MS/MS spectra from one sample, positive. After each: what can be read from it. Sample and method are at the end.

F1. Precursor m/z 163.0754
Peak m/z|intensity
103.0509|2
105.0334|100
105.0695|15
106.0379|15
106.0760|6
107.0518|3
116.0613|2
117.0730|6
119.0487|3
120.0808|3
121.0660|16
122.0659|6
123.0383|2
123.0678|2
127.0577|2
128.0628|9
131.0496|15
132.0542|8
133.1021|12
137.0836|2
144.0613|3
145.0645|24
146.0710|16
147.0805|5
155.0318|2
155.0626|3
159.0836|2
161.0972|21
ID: Likely Benzoylacetone, CC(=O)CC(=O)c1ccccc1 (C10H10O2, [M+H]+). It comes off at 6.2 min.
Candidates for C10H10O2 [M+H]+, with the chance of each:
Benzoylacetone, CC(=O)CC(=O)c1ccccc1 (75%)
none of these (25%)
Fragment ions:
105.0334: C7H5O+ benzoyl
105.0695: C8H9+ (C2H2O2 lost)
131.0496: C9H7O+ (CH4O lost)
145.0645: C10H9O+ (H2O lost)

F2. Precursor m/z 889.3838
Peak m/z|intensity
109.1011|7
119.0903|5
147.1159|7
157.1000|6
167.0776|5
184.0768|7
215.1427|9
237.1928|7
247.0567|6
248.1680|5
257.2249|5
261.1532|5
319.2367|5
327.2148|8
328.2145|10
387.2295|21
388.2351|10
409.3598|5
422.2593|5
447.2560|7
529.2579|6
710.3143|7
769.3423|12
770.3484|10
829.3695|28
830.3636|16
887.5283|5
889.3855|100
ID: Best ion formula, uncertain: C43H62NaO18+. A better scan would help confirm this. It comes off at 6.3 min.
Fragment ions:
109.1011: C8H13+
147.1159: C11H15+
215.1427: C15H19O+
247.0567: C11H12NaO5+
447.2560: C20H40NaO9+
529.2579: C31H38NaO6+
889.3855: C43H62NaO18+ precursor

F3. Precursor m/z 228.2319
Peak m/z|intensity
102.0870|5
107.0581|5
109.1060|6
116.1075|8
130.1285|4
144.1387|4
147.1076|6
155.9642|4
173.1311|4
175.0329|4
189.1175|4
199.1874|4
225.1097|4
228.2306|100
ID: Ion C14H30NO+, likely [M+H]+ of C14H29NO; structure open. It comes off at 6.5 min.

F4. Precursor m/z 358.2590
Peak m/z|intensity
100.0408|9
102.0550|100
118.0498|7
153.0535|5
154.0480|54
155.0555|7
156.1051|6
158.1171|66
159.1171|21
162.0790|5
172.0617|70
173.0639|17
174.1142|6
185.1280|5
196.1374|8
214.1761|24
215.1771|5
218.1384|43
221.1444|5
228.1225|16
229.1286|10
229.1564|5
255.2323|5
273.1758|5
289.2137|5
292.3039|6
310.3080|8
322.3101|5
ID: Best ion formula, uncertain: C19H36NO5+. A better scan would help confirm this. It comes off at 6.4 min.
Fragment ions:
102.0550: C4H8NO2+
118.0498: C4H8NO3+
153.0535: C8H9O3+
158.1171: C8H16NO2+
159.1171: C12H15+
218.1384: C10H20NO4+
228.1225: C11H18NO4+
255.2323: C16H31O2+

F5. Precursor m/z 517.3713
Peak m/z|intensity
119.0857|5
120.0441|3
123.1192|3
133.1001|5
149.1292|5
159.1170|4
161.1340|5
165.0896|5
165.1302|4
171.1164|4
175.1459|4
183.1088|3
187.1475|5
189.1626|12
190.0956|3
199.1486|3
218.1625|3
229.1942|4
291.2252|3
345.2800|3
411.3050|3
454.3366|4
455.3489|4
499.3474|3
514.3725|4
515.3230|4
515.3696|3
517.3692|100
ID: Fragments with one fitting formula: 171.1164 C13H15+, 159.1170 C12H15+, 119.0857 C9H11+. It comes off at 6.8 min.

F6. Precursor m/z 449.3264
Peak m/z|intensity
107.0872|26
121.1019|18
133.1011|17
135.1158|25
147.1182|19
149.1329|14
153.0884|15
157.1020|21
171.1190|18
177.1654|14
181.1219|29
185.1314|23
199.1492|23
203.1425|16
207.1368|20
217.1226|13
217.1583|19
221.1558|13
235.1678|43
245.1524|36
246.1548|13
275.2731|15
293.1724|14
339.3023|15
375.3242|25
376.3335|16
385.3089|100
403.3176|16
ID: Best ion formula, uncertain: C27H45O5+. It comes off at 6.8 min.
Fragment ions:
121.1019: C9H13+
133.1011: C10H13+
135.1158: C10H15+
149.1329: C11H17+
157.1020: C12H13+
181.1219: C11H17O2+
185.1314: C14H17+
203.1425: C14H19O+
207.1368: C13H19O2+
217.1226: C14H17O2+
217.1583: C15H21O+
235.1678: C15H23O2+
245.1524: C16H21O2+
275.2731: C20H35+
375.3242: C25H43O2+ (C2H2O3 lost)
376.3335: C25H44O2+•
385.3089: C26H41O2+ (CH2O2 + H2O lost)

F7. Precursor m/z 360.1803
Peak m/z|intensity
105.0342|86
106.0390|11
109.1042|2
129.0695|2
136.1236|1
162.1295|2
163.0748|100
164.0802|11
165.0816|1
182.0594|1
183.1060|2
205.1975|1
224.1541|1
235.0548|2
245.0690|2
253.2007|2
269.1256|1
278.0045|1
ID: [M+NH4]+ of C20H22O5; best candidate, uncertain: Di(propylene glycol) dibenzoate, CC(COCC(C)OC(=O)c1ccccc1)OC(=O)c1ccccc1. It comes off at 6.3 min.
Candidates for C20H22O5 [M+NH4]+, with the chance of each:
Di(propylene glycol) dibenzoate, CC(COCC(C)OC(=O)c1ccccc1)OC(=O)c1ccccc1 (62%)
2-(2-benzoyloxypropoxy)propyl benzoate, CC(COC(=O)c1ccccc1)OCC(C)OC(=O)c1ccccc1 (14%)
2-(1-benzoyloxypropan-2-yloxy)propyl benzoate, CC(COC(=O)c1ccccc1)OC(C)COC(=O)c1ccccc1 (6%)
3-(3-benzoyloxypropoxy)propyl benzoate, O=C(OCCCOCCCOC(=O)c1ccccc1)c1ccccc1 (4%)
none of these (14%)
Fragment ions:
105.0342: C7H5O+
163.0748: C10H11O2+

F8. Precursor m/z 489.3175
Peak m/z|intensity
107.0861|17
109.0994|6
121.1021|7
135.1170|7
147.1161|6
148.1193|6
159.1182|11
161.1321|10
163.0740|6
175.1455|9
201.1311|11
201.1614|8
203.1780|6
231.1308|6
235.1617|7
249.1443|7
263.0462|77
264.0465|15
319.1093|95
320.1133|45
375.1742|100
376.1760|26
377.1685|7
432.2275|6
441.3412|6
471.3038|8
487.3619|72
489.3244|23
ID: Fragments with one fitting formula: 161.1321 C12H17+, 147.1161 C11H15+, 135.1170 C10H15+, 107.0861 C8H11+. It comes off at 6.8 min.

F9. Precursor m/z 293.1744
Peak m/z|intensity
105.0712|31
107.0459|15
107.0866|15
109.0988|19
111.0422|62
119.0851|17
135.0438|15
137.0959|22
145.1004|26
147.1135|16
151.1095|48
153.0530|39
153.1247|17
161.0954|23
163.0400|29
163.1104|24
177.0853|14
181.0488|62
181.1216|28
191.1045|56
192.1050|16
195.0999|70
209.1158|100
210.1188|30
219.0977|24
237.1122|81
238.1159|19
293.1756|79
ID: Best ion formula, uncertain: C17H25O4+. It comes off at 6.2 min.

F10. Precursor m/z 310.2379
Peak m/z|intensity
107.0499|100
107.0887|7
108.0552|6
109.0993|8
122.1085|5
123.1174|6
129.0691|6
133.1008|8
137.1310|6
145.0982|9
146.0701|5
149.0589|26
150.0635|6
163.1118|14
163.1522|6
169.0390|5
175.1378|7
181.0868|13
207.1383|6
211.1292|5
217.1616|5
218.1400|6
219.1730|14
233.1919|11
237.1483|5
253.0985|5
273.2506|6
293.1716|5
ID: Best ion formula, uncertain: C18H32NO3+. It comes off at 6.6 min.
Fragment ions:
107.0499: C7H7O+
123.1174: C9H15+
129.0691: C10H9+
133.1008: C10H13+
149.0589: C9H9O2+
163.1118: C11H15O+
207.1383: C13H19O2+
219.1730: C15H23O+ (C3H9NO2 lost)
237.1483: C14H21O3+ (C4H11N lost)

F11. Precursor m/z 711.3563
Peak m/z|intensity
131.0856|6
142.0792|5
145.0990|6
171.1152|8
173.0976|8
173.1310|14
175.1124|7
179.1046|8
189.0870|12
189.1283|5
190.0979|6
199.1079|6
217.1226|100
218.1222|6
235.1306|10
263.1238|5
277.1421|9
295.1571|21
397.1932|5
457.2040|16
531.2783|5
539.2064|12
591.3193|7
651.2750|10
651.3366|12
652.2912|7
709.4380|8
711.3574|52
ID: Mass differences fit C2H4O2 to 651.3366. Fragments with one fitting formula: 131.0856 C10H11+. It comes off at 6.7 min.

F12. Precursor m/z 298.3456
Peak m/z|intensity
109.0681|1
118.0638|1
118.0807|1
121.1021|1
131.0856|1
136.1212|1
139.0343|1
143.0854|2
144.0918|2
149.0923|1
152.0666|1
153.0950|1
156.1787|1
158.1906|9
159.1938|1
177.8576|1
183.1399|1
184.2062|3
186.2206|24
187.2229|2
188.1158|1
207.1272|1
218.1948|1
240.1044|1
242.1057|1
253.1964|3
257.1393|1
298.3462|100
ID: The ion is C20H44N+. A better scan would help confirm this. It comes off at 6.3 min.
Fragment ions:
158.1906: C10H24N+
184.2062: C12H26N+
186.2206: C12H28N+
298.3462: C20H44N+ precursor

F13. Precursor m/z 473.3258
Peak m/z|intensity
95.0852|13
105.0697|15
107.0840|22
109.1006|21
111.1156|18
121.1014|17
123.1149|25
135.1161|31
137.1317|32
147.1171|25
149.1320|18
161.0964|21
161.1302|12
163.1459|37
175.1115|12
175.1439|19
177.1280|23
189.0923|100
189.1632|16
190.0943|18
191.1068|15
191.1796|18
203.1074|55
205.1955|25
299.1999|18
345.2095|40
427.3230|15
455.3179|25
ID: Best ion formula, uncertain: C29H45O5+. It comes off at 6.7 min.

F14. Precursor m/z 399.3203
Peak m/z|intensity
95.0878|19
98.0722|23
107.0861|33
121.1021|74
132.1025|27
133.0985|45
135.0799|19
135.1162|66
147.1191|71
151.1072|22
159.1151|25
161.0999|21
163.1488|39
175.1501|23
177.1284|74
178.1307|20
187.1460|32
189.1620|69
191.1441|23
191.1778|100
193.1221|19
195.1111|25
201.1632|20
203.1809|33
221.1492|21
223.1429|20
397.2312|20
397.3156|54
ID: Fragments with one fitting formula: 163.1488 C12H19+, 151.1072 C5H15N2O3+, 135.1162 C10H15+, 132.1025 C6H14NO2+, 107.0861 C8H11+. It comes off at 6.8 min.

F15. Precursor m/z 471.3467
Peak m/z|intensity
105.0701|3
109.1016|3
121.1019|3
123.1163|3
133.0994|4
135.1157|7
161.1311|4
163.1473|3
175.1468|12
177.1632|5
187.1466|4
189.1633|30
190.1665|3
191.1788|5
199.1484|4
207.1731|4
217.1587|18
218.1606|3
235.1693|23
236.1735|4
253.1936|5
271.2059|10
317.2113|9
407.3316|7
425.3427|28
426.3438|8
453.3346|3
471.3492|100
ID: Likely enoxolone, CC1(C(=O)O)CCC2(C)CCC3(C)C(=CC(=O)C4C5(C)CCC(O)C(C)(C)C5CCC43C)C2C1 (C30H46O4, [M+H]+). It comes off at 6.1 min.
Candidates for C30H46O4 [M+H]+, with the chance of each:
enoxolone, CC1(C(=O)O)CCC2(C)CCC3(C)C(=CC(=O)C4C5(C)CCC(O)C(C)(C)C5CCC43C)C2C1 (86%)
none of these (14%)
Fragment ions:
105.0701: C8H9+
109.1016: C8H13+
121.1019: C9H13+
123.1163: C9H15+
163.1473: C12H19+
177.1632: C13H21+
189.1633: C14H21+
191.1788: C14H23+
199.1484: C15H19+
207.1731: C14H23O+
217.1587: C15H21O+
235.1693: C15H23O2+
253.1936: C19H25+
271.2059: C19H27O+
317.2113: C20H29O3+
407.3316: C29H43O+ (CH2O2 + H2O lost)
425.3427: C29H45O2+ (CH2O2 lost)
453.3346: C30H45O3+ (H2O lost)
471.3492: C30H47O4+ precursor

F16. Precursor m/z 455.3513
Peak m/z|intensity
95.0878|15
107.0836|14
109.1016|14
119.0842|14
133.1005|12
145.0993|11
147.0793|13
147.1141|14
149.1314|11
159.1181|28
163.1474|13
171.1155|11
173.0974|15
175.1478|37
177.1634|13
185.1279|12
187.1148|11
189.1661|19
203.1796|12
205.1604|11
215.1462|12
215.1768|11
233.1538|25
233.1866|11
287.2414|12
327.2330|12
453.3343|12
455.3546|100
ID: Fragments with one fitting formula: 163.1474 C12H19+, 133.1005 C10H13+, 109.1016 C8H13+. It comes off at 6.7 min.

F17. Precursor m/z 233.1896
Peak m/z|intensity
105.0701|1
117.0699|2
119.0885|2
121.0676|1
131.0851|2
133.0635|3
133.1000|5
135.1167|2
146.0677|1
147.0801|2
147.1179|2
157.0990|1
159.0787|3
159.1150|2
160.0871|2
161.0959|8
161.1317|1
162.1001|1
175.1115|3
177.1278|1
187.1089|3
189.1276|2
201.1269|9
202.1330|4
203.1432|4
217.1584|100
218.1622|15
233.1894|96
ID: Ion C16H25O+, likely [M+H]+ of C16H24O; structure open. It comes off at 6.6 min.
Candidates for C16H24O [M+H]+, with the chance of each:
1-(3,5-ditert-butylphenyl)ethanone, CC(=O)c1cc(C(C)(C)C)cc(C(C)(C)C)c1 (10%)
none of these (90%)
Fragment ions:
161.0959: C11H13O+ (C5H12 lost)
203.1432: C14H19O+ (C2H6 lost)
217.1584: C15H21O+ (CH4 lost)
233.1894: C16H25O+ precursor

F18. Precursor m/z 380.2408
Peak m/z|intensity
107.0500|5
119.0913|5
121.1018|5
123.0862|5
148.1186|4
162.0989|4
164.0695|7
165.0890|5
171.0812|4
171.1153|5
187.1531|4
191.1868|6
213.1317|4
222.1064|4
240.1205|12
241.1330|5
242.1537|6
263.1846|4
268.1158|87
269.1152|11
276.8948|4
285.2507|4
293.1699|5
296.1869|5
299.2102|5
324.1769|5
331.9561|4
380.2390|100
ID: Best ion formula, uncertain: C19H35NNaO5+. A better scan would help confirm this. It comes off at 6.4 min.
Fragment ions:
107.0500: C7H7O+
121.1018: C9H13+
164.0695: C9H10NO2+
165.0890: C8H14NaO2+
171.0812: C12H11O+
240.1205: C10H19NNaO4+
242.1537: C16H20NO+
263.1846: C13H27O5+
268.1158: C11H19NNaO5+
296.1869: C16H26NO4+ (C3H9NaO lost)
324.1769: C15H27NNaO5+ (C4H8 lost)
380.2390: C19H35NNaO5+ precursor

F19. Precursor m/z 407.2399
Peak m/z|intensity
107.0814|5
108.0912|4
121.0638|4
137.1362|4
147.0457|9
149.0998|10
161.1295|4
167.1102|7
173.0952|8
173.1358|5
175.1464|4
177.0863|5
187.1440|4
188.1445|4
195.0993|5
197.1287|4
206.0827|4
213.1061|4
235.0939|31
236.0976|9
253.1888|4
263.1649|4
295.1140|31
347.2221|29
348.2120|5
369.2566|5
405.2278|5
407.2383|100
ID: Best ion formula, uncertain: C21H36NaO6+. It comes off at 6.6 min.
Fragment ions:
121.0638: C8H9O+
173.0952: C12H13O+
195.0993: C9H16NaO3+
235.0939: C11H16NaO4+
263.1649: C16H23O3+
295.1140: C13H20NaO6+
347.2221: C21H31O4+ (H5NaO2 lost)
407.2383: C21H36NaO6+ precursor

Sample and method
Organism: Atta texana
Instrument: maXis
Method: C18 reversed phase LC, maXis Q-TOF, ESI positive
Setting: fungus garden layer C
Extract: dichloromethane-methanol (2:1)
Material: fungus garden
Study: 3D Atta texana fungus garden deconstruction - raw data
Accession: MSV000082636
